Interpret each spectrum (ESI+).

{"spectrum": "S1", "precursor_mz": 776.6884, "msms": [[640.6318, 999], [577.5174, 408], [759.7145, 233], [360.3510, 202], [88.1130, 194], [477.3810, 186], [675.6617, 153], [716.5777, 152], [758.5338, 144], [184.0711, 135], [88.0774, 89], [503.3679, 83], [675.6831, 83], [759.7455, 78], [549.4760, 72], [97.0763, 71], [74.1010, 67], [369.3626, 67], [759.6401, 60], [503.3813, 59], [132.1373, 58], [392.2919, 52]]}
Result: By mass alone: 97.0763 C5H9N2+, 88.1130 C5H14N+. RT 550 s.

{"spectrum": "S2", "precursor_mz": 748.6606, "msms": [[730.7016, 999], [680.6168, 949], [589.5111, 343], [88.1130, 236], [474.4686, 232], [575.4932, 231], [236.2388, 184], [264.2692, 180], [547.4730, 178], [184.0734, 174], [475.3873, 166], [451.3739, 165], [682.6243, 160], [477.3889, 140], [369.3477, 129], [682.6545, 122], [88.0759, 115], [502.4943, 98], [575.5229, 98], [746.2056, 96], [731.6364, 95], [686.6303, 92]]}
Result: By mass alone: 88.1130 C5H14N+, 88.0759 C4H10NO+. RT 553 s.

{"spectrum": "S3", "precursor_mz": 680.5966, "msms": [[369.3496, 999, "C27H45+"], [663.5694, 439, "C45H75O3+ (NH3 lost)"], [663.4462, 378], [295.2256, 310, "C18H31O3+"], [277.2158, 117, "C18H29O2+"], [607.3881, 112], [495.2688, 69], [551.3264, 64], [243.2108, 30]]}
Result: [M+NH4]+ of C45H74O3; a weak lead is CCCc1oc(CCCCCCCCC(=O)OC2CCC3(C)C(=CCC4C3CCC3(C)C(C(C)CCCC(C)C)CCC43)C2)c(C)c1C or something close to it. Class: Steroids and steroid derivatives. RT 565 s.

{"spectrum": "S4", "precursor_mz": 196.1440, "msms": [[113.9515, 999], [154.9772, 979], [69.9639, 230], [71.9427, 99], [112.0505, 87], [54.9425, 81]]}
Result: Tentative composition C10H18N3O+. This ion alone may not settle the call. Much of the strong signal is not assigned to this ion. RT 526 s.

{"spectrum": "S5", "precursor_mz": 734.6306, "msms": [[734.6284, 999, "C45H84NO6+ precursor"], [635.6519, 234], [439.3779, 155, "C27H51O4+"], [517.4260, 149, "C33H57O4+"], [437.3612, 123, "C27H49O4+"], [435.3494, 100, "C27H47O4+"], [601.5212, 79, "C39H69O4+"], [573.4886, 76, "C37H65O4+"], [461.3672, 68], [489.3920, 55, "C31H53O4+"], [634.6492, 52, "C42H84NO2+ (C3O4 lost)"], [545.4506, 47], [717.6028, 47, "C45H81O6+ (NH3 lost)"], [617.6390, 43], [184.0719, 32, "C9H12O4+•"], [547.4742, 29, "C35H63O4+"], [519.4359, 21], [266.2846, 18, "C18H36N+"], [699.6075, 17], [261.2190, 16], [575.5054, 16, "C37H67O4+"], [463.3739, 16]]}
Result: Ion formula C45H84NO6+; adduct and structure open. Class: Glycerolipids. RT 537 s.

{"spectrum": "S6", "precursor_mz": 661.5513, "msms": [[369.3504, 999, "C27H45+"], [661.5527, 392, "C45H73O3+ precursor"], [643.6309, 306], [293.2103, 222, "C18H29O3+"], [292.3020, 92], [275.1984, 59], [293.3074, 58], [219.1750, 44, "C15H23O+"], [147.1185, 37], [135.1181, 36], [161.1351, 31]]}
Result: Tentative composition C45H73O3+. A better scan would help confirm this. RT 552 s.

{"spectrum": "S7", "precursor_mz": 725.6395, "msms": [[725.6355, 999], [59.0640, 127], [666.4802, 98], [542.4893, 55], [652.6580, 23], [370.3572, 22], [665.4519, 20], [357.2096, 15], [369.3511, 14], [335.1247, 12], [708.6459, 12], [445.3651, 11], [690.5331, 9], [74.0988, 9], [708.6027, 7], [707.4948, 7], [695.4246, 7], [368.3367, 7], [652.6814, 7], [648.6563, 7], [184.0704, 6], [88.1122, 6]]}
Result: Ion formula C43H85N2O6+; adduct and structure open. This ion alone may not settle the call. RT 546 s.

{"spectrum": "S8", "precursor_mz": 912.7655, "msms": [[895.7369, 999, "C57H99O7+ (NH3 lost)"], [613.4832, 430, "C39H65O5+"], [615.4972, 305, "C39H67O5+"], [639.4982, 197, "C41H67O5+"], [575.5001, 193, "C37H67O4+"], [599.5023, 191, "C39H67O4+"], [601.5161, 177, "C39H69O4+"], [877.7219, 172], [603.5333, 144, "C39H71O4+"], [591.4941, 141], [589.4822, 79, "C37H65O5+"], [625.5184, 63, "C41H69O4+"], [577.5132, 54], [617.5089, 53], [611.4627, 52], [277.2157, 45, "C18H29O2+"], [597.4855, 39]]}
Result: Tentative composition C57H102NO7+. RT 557 s.

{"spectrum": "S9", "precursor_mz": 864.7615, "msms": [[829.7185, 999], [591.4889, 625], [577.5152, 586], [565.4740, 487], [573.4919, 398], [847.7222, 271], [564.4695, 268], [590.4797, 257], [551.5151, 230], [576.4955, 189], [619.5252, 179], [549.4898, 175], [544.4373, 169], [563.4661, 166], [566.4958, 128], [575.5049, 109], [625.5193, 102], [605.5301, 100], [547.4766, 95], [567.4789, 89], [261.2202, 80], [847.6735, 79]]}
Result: Ion formula C53H102NO7+; adduct and structure open. RT 556 s.

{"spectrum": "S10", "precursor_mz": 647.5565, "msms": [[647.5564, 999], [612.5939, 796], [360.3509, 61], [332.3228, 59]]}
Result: Tentative composition C39H76NaO5+. RT 529 s.

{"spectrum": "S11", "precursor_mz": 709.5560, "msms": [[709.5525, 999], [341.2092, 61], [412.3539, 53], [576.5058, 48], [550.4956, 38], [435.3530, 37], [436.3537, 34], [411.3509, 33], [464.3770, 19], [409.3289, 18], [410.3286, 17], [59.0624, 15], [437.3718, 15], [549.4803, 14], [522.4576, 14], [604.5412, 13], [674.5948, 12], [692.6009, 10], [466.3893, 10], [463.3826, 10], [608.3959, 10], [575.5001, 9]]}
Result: Tentative composition C47H74NaO3+. This ion alone may not settle the call. RT 535 s.

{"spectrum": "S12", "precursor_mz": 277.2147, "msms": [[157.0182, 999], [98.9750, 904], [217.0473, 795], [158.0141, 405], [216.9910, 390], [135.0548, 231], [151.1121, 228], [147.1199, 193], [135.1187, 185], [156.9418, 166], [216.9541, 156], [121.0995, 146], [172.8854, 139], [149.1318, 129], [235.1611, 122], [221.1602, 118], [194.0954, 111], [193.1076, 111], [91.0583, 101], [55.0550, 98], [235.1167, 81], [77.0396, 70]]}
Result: By mass alone: 77.0396 C6H5+, 55.0550 C4H7+. RT 565 s.

{"spectrum": "S13", "precursor_mz": 706.6099, "msms": [[367.3366, 999, "C27H43+"], [369.3496, 937, "C27H45+"], [706.6190, 634, "C47H80NO3+ precursor"], [671.5750, 239, "C47H75O2+ (H2O + NH3 lost)"], [184.0724, 109], [689.6830, 102], [688.7067, 102], [303.2280, 65], [161.1344, 60], [661.5383, 50], [591.5074, 35], [185.0777, 33], [189.1616, 30]]}
Result: Probably CE 20:4;O, C47H76O3, as [M+NH4]+. A better scan would help confirm this. RT 553 s.

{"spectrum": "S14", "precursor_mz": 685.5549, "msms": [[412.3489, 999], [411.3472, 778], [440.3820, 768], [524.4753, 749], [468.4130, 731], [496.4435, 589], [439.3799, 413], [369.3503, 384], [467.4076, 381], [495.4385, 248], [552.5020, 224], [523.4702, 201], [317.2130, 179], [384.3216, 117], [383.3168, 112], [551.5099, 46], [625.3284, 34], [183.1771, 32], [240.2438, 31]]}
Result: Tentative composition C45H74NaO3+. This ion alone may not settle the call. RT 545 s.

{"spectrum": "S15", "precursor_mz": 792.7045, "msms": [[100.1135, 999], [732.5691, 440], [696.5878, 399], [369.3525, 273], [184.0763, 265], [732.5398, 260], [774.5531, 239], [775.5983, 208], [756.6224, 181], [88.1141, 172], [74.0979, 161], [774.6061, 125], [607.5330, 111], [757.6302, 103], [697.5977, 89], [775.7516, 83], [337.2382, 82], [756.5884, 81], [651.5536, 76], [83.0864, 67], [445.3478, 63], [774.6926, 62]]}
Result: Tentative composition C49H94NO6+. RT 551 s.

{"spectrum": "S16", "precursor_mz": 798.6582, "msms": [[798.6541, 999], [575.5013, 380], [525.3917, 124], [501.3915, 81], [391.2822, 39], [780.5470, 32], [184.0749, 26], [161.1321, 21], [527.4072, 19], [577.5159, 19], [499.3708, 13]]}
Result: By mass alone: 161.1321 C12H17+. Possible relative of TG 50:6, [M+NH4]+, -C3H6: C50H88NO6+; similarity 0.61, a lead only. RT 560 s.

{"spectrum": "S17", "precursor_mz": 676.6583, "msms": [[658.6461, 999, "C44H84NO2+ (H2O lost)"], [264.2678, 258, "C18H34N+"], [640.6350, 109], [292.2989, 100, "C20H38N+"], [282.2766, 32]]}
Result: A weak lead: Cer 44:2;O2, C44H85NO3, [M+H]+. RT 532 s.

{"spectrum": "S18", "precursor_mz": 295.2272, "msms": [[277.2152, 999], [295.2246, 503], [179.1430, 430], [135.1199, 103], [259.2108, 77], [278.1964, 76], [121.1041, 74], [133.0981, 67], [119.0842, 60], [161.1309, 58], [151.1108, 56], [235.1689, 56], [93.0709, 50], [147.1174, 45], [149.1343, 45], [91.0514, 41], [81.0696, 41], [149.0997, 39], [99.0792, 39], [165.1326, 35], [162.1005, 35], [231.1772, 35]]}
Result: Candidate ion formulas, none certain: C18H31O3+ 0.94. If right, neutral C18H30O3, [M+H]+. If C18H31O3+: main product ions: 277.2152 C18H29O2+, 235.1689 C15H23O2+, 179.1430 C12H19O+, 147.1174 C11H15+, 93.0709 C7H9+, 81.0696 C6H9+. RT 565 s.

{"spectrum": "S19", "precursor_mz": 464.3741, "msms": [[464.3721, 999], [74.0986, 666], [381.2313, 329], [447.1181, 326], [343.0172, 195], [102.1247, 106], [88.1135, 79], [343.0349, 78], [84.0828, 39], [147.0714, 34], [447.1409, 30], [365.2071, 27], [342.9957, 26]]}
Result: Tentative composition C28H50NO4+. A better scan would help confirm this. RT 539 s.

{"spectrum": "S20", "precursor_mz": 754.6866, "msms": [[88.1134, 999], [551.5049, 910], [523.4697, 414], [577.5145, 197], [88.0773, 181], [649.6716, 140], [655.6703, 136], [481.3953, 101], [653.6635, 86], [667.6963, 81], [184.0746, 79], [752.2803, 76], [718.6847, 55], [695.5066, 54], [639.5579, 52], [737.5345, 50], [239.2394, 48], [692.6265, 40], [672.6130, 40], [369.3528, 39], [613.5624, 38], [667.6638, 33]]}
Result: Ion formula C46H92NO6+; adduct and structure open. A better scan would help confirm this. RT 546 s.

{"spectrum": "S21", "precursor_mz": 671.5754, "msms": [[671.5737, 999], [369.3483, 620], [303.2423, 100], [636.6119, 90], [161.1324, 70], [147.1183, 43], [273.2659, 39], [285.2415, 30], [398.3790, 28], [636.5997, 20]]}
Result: Tentative composition C47H75O2+. A better scan would help confirm this. RT 552 s.

{"spectrum": "S22", "precursor_mz": 663.5685, "msms": [[369.3513, 999, "C27H45+"], [663.5677, 365, "C45H75O3+ precursor"], [295.2272, 279, "C18H31O3+"], [277.2159, 144, "C18H29O2+"], [161.1323, 33]]}
Result: C45H75O3+; most likely C45H74O3 as [M+H]+. No structure assigned. Class: Steroids and steroid derivatives. RT 565 s.
Structure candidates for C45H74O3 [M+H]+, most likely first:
14% CCCCCc1oc(CCCCCCC(=O)OC2CCC3(C)C(=CCC4C3CCC3(C)C(C(C)CCCC(C)C)CCC43)C2)c(C)c1C
86% something else

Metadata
Run type: pooled QC
Method: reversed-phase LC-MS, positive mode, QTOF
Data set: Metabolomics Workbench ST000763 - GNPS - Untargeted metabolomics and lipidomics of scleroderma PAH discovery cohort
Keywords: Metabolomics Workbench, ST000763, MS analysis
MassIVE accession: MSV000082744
